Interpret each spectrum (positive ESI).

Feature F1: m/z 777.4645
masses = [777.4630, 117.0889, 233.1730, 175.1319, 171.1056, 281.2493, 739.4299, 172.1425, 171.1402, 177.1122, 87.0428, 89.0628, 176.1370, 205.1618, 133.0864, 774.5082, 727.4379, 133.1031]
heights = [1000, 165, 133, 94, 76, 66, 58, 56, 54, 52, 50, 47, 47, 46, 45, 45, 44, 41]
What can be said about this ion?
Best ion formula, uncertain: C37H70NaO15+. Another ion of the same compound would help confirm this. Retention time: 350 s.

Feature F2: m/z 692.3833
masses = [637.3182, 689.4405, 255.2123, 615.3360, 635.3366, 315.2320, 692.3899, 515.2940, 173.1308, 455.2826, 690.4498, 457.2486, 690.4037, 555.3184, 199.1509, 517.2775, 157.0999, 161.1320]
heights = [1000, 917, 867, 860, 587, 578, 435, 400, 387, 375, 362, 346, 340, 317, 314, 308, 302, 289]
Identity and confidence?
Best ion formula, uncertain: C33H58NO14+. This scan alone may not settle the call. Retention time: 363 s.

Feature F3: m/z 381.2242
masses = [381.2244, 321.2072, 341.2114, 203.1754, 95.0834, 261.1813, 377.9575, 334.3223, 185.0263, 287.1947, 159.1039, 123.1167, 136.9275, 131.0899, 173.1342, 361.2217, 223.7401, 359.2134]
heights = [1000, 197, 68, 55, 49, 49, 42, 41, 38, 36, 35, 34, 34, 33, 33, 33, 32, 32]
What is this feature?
Best ion formula, uncertain: C19H34NaO6+. Retention time: 364 s.

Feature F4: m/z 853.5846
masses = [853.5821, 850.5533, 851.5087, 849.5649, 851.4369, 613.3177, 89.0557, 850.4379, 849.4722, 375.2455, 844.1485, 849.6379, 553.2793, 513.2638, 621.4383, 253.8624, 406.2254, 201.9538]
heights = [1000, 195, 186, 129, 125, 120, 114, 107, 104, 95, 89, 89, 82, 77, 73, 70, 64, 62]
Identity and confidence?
Best ion formula, uncertain: C42H86NaO15+. Another ion of the same compound would help confirm this. Retention time: 362 s.

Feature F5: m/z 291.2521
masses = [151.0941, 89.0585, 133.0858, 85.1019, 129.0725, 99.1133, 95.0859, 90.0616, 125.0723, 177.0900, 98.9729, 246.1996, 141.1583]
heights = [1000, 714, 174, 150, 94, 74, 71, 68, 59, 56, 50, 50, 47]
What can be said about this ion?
C16H35O4+; most likely C16H34O4 as [M+H]+. No structure assigned. Likely class: Organooxygen compounds. This scan alone may not settle the call. Retention time: 351 s.
Peak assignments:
95.0859 C7H11+
85.1019 C6H13+
Ranked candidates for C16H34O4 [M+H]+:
2-[2-(2-decoxyethoxy)ethoxy]ethanol, CCCCCCCCCCOCCOCCOCCO (44%)
2-[2-(2-decan-2-yloxyethoxy)ethoxy]ethanol, CCCCCCCCC(C)OCCOCCOCCO (13%)
2-[2-(2-decan-3-yloxyethoxy)ethoxy]ethanol, CCCCCCCC(CC)OCCOCCOCCO (4%)
not listed (39%)

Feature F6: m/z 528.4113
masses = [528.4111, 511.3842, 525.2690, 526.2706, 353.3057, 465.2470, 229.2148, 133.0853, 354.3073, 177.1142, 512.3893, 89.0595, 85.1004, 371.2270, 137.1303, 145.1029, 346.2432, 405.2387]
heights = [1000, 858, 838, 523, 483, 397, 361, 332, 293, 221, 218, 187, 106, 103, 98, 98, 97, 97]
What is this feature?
Ion formula C26H58NO9+; adduct and structure open. Retention time: 354 s.

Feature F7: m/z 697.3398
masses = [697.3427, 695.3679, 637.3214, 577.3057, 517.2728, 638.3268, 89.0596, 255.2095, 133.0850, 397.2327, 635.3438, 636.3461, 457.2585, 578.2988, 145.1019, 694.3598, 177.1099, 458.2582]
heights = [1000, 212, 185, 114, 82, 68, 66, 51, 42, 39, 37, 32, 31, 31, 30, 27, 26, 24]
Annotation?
Best ion formula, uncertain: C33H54NaO14+. This scan alone may not settle the call. Retention time: 364 s.

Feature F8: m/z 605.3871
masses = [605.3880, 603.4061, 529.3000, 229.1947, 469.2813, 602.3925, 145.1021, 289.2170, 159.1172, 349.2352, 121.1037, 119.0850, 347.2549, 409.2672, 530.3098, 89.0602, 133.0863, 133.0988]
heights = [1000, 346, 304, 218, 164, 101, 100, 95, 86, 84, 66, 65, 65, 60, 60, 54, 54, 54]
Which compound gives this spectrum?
Ion formula C29H58NaO11+; adduct and structure open. Another ion of the same compound would help confirm this. Retention time: 356 s.

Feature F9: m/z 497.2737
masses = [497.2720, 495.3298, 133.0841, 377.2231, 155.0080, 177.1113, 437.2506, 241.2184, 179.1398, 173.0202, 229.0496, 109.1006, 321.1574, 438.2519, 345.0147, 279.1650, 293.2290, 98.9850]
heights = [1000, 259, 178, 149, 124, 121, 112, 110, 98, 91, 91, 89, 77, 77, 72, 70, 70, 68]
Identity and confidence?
Best ion formula, uncertain: C26H41O9+. This scan alone may not settle the call. Retention time: 361 s.

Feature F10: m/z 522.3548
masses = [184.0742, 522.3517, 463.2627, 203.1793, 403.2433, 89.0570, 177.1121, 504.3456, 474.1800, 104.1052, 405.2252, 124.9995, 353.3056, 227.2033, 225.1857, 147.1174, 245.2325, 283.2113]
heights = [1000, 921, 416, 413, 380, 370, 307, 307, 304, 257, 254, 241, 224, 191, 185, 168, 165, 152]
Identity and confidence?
Best ion formula, uncertain: C26H53NO7P+. Retention time: 360 s.

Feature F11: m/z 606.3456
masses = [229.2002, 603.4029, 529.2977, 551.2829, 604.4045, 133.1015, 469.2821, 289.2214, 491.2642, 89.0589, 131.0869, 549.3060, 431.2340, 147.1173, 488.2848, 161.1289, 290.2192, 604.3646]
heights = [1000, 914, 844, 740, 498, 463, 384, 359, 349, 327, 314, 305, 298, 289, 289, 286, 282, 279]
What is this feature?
Best ion formula, uncertain: C29H52NO12+. This scan alone may not settle the call. Retention time: 358 s.

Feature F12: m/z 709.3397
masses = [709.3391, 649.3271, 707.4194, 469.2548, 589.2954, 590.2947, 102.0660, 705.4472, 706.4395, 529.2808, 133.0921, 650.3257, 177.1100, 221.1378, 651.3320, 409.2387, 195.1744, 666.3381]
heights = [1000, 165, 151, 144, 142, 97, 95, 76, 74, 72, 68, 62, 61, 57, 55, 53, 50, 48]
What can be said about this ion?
Best ion formula, uncertain: C34H54NaO14+. This scan alone may not settle the call. Retention time: 360 s.

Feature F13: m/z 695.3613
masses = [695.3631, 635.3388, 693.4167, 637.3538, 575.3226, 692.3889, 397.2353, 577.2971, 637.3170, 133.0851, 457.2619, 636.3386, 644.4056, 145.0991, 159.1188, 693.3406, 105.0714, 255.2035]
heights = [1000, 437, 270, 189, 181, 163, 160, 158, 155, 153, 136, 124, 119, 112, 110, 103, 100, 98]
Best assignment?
Best ion formula, uncertain: C34H56NaO13+. Retention time: 360 s.

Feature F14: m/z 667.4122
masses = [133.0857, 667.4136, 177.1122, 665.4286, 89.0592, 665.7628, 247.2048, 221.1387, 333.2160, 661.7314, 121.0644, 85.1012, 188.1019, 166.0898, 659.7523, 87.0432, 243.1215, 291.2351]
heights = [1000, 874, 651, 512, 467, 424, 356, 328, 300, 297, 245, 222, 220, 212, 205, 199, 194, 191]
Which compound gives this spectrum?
Low-mass fragments fit 89.0592 C4H9O2+, 87.0432 C4H7O2+, 85.1012 C6H13+. Often a marker: 89.0592 (polyethylene glycol unit); isomers are possible. Retention time: 366 s.

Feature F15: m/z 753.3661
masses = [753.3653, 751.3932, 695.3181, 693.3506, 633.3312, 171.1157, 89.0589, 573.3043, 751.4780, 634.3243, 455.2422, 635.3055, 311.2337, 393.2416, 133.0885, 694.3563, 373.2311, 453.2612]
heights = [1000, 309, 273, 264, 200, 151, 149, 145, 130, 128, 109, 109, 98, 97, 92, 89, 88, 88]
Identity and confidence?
Best ion formula, uncertain: C36H58NaO15+. This scan alone may not settle the call. Retention time: 349 s.

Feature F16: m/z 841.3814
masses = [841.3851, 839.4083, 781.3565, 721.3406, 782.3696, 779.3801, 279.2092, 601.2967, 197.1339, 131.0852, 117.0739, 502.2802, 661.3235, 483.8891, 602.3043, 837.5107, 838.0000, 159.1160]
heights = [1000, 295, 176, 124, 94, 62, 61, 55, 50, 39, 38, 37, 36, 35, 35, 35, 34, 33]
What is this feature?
Best ion formula, uncertain: C39H62NaO18+. Another ion of the same compound would help confirm this. Retention time: 361 s.
Peak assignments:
841.3851 C39H62NaO18+ (precursor)
781.3565 C37H58NaO16+ loss of C2H4O2
779.3801 C38H60NaO15+ loss of CH2O3
602.3043 C31H47NaO10+•
601.2967 C31H46NaO10+
159.1160 C12H15+
131.0852 C10H11+

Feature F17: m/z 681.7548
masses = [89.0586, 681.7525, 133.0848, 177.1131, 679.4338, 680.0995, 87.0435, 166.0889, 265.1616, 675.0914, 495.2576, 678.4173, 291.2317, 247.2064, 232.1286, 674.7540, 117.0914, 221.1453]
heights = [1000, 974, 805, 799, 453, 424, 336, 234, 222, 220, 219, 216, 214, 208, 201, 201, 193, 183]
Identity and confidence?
Low-mass fragments fit 117.0914 C6H13O2+, 89.0586 C4H9O2+, 87.0435 C4H7O2+. Often a marker: 89.0586 (polyethylene glycol unit); isomers are possible. Retention time: 366 s.

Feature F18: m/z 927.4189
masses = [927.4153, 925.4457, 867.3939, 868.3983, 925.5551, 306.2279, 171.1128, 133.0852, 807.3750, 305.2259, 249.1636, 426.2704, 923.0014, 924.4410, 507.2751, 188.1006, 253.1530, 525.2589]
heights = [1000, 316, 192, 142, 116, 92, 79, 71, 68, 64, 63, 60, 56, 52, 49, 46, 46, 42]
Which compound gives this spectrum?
Best ion formula, uncertain: C43H68NaO20+. This scan alone may not settle the call. Retention time: 365 s.

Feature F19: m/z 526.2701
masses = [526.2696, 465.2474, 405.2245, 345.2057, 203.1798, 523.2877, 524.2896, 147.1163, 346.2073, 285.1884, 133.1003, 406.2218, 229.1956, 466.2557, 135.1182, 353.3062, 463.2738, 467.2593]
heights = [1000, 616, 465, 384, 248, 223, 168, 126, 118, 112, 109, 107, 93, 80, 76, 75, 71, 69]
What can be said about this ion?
Low-mass fragments fit 147.1163 C11H15+. Retention time: 349 s.

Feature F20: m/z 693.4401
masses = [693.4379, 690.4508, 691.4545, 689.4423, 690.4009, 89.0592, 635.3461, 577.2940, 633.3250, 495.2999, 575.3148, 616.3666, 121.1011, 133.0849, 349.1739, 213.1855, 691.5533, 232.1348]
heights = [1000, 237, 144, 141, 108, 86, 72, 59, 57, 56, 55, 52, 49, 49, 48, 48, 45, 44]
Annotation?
Low-mass fragments fit 121.1011 C9H13+, 89.0592 C4H9O2+. Often a marker: 89.0592 (polyethylene glycol unit); isomers are possible. Retention time: 355 s.

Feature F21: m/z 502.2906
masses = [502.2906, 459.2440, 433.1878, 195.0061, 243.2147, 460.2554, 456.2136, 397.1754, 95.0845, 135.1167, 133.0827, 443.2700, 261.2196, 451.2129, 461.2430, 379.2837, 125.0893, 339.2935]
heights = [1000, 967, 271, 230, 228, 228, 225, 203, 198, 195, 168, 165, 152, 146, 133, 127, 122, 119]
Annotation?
Best ion formula, uncertain: C23H46NNaO7P+. Retention time: 356 s.

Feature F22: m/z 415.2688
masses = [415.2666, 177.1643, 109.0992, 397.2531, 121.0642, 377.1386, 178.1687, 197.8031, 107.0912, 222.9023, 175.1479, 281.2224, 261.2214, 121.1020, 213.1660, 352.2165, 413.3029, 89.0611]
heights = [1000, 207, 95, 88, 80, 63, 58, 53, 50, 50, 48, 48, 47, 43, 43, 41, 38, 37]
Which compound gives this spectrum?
Best ion formula, uncertain: C22H39O7+. Retention time: 355 s.

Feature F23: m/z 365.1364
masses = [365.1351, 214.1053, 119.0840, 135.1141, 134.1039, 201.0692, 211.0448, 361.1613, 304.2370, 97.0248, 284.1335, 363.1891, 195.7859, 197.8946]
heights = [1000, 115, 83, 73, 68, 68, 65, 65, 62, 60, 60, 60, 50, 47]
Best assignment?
Best ion formula, uncertain: C20H22NaO5+. This scan alone may not settle the call. Retention time: 363 s.

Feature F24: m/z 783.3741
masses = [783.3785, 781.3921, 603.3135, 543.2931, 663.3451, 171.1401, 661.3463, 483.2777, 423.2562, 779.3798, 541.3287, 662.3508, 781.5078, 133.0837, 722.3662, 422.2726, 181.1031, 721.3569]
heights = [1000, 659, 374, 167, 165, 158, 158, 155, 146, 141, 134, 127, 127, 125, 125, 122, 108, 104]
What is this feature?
Unassigned. Retention time: 361 s.

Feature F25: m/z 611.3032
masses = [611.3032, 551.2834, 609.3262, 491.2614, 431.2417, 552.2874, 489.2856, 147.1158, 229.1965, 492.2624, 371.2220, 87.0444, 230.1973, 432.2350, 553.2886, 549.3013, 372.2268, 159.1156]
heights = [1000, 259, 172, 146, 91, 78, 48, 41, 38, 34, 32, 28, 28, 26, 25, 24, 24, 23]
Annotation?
Best ion formula, uncertain: C29H48NaO12+. This scan alone may not settle the call. Retention time: 357 s.
Peak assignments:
611.3032 C29H48NaO12+ (precursor)
549.3013 C28H46NaO9+ loss of CH2O3
489.2856 C28H41O7+
432.2350 C21H36O9+•
431.2417 C23H36NaO6+
159.1156 C12H15+
147.1158 C11H15+
87.0444 C4H7O2+

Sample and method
Organism or sample type: Homo sapiens
MS platform: maXis impact HD
Sample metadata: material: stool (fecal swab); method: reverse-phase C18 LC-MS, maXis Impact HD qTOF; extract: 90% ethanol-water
Project: American Gut Phase 1 - Metabolomics
MassIVE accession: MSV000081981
